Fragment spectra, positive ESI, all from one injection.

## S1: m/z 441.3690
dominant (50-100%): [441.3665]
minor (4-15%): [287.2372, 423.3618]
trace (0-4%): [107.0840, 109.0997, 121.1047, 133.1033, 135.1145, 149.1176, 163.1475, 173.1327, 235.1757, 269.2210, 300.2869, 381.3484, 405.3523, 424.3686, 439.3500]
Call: Losses from the precursor: C2H4O2 to 381.3484. Best ion formula, uncertain: C30H47O2+. The selected precursor is its M+2 isotope peak. Elutes at 7.8 min.

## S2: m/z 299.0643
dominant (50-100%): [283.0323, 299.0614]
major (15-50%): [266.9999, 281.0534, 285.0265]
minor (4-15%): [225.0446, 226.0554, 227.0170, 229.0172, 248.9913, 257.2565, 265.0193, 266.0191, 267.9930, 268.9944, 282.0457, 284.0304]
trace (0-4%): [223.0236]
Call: Likely metal adduct ion. A better scan would help confirm this. Estimated probability 0.71. Elutes at 8.0 min.

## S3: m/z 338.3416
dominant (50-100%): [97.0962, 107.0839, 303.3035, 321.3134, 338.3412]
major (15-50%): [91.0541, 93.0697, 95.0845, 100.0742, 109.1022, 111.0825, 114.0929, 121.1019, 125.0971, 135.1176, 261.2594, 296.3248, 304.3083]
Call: Losses from the precursor: NH3 to 321.3134, H2O + NH3 to 303.3035. Best ion formula, uncertain: C22H44NO+. Estimated probability 0.77. Elutes at 8.1 min.

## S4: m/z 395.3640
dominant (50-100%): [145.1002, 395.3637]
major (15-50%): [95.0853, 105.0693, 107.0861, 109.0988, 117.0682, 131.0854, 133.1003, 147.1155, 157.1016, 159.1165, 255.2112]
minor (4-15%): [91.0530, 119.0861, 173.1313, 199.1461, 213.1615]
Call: Ion C29H47+, likely [M+H-2H2O]+ of C29H50O2; structure open. Estimated probability 0.85. Elutes at 8.2 min.

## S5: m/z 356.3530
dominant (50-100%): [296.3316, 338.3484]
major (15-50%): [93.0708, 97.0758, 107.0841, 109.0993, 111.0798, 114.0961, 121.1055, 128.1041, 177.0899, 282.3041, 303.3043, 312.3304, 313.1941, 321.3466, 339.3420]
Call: Losses from the precursor: C2H4O2 to 296.3316. Best ion formula, uncertain: C22H46NO2+. Elutes at 8.2 min.

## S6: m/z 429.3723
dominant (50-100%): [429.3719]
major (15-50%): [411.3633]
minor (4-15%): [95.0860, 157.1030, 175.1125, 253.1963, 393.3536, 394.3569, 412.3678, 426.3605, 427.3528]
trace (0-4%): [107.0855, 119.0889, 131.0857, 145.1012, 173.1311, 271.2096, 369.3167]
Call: Best ion formula, uncertain: C29H49O2+. Estimated probability 0.80. Elutes at 8.3 min.

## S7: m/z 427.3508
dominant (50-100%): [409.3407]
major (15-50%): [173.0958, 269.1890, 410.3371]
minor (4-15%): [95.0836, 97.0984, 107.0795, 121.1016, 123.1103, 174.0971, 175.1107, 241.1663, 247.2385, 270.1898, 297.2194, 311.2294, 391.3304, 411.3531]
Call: Losses from the precursor: H2O to 409.3407, 2 H2O to 391.3304. No formula scored well. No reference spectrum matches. Elutes at 8.4 min.

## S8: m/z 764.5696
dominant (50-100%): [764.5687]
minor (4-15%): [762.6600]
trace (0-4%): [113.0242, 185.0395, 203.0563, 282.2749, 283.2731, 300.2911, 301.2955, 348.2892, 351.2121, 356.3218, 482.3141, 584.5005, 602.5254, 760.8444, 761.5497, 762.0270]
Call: Losses from the precursor: C6H12O6 to 584.5005. Best ion formula, uncertain: C42H79NNaO9+. This ion alone may not settle the call. Elutes at 8.9 min.

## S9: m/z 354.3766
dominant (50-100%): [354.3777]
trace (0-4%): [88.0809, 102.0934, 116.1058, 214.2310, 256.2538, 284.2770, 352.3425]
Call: Best ion formula, uncertain: C23H48NO+. A better scan would help confirm this. Elutes at 9.1 min.

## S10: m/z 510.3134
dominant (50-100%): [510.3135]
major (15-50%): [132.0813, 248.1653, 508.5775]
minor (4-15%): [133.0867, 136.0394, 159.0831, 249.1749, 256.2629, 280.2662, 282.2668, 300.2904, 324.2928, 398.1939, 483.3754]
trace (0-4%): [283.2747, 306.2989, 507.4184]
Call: Tentatively Cyasorb, CCCCCCCCOc1ccc(-c2nc(-c3ccc(C)cc3C)nc(-c3ccc(C)cc3C)n2)c(O)c1 (C33H39N3O2, [M+H]+). Elutes at 9.3 min.

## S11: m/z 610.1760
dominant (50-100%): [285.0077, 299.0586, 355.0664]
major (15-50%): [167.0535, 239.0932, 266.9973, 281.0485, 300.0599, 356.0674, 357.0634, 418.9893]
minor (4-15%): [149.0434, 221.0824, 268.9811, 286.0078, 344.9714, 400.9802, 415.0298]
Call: Ranked ion formulas (unconfirmed): C34H28NO10+, score 0.14. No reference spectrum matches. Elutes at 9.5 min.

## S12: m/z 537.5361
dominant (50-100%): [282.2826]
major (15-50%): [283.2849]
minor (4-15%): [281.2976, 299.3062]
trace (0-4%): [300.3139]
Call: [M+H]+ of C34H68N2O2; a weak lead is N-[2-(hexadecanoylamino)ethyl]hexadecanamide, CCCCCCCCCCCCCCCC(=O)NCCNC(=O)CCCCCCCCCCCCCCC or something close to it. Class: Fatty Acyls. Estimated probability 0.68. Elutes at 9.6 min.
Candidates for C34H68N2O2 [M+H]+, with the chance of each: 68% N-[2-(hexadecanoylamino)ethyl]hexadecanamide, CCCCCCCCCCCCCCCC(=O)NCCNC(=O)CCCCCCCCCCCCCCC; 32% something else

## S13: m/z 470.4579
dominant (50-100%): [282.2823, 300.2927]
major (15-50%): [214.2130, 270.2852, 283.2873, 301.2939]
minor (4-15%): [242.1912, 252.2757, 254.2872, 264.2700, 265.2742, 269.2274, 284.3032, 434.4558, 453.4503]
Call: Ranked ion formulas (unconfirmed): C29H60NO3+, score 0.47. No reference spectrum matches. Elutes at 9.6 min.

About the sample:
Source given for the study: Actinomyces
Acquired on: micrOTOF-Q II
Treatment: monoculture
Dataset: Marine Actinos including LomC and Lym standards
Repository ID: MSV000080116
